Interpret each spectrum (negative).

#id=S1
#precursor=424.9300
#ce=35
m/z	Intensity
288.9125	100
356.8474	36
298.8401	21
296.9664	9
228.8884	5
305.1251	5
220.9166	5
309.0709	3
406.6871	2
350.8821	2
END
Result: Reads as inorganic or metal-containing ion. The spectrum may be mixed. RT 11.2 min.

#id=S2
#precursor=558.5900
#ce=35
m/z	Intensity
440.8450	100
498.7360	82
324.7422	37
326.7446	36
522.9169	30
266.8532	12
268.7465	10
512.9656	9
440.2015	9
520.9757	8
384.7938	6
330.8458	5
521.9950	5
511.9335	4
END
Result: Reads as inorganic or metal-containing ion. RT 11.3 min.

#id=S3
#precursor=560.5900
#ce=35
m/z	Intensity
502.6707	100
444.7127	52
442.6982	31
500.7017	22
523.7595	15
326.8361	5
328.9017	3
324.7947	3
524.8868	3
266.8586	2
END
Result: Reads as inorganic or metal-containing ion. The spectrum may be mixed. RT 11.3 min.

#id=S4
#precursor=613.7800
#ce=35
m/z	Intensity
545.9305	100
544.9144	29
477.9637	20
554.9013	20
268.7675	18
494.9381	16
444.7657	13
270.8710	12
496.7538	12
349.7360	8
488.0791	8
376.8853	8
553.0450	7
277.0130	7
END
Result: Reads as inorganic or metal-containing ion. The spectrum may be mixed. RT 11.2 min.

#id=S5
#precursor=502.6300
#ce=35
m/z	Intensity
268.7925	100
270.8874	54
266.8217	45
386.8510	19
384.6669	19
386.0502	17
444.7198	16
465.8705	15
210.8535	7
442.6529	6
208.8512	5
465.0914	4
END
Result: Reads as inorganic or metal-containing ion. RT 11.3 min.

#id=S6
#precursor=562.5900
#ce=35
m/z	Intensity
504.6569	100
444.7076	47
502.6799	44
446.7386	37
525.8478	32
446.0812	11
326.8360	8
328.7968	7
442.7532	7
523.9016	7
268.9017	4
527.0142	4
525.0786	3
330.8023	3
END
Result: Reads as inorganic or metal-containing ion. The spectrum may be mixed. RT 11.3 min.

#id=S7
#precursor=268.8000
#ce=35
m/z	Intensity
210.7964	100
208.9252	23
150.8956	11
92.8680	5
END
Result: Reads as inorganic or metal-containing ion. RT 11.3 min.

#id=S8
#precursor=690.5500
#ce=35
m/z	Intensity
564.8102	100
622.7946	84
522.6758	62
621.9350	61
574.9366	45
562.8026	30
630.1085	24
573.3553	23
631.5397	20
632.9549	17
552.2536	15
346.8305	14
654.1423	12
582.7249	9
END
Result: Reads as inorganic or metal-containing ion. RT 11.2 min.

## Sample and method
Listed for the study as a whole: food metagenome, blank sample
Instrument: LTQ-FT (Thermo Fisher Scientific)
This injection: food: Cheese (Parmesan); organism: food metagenome
Title: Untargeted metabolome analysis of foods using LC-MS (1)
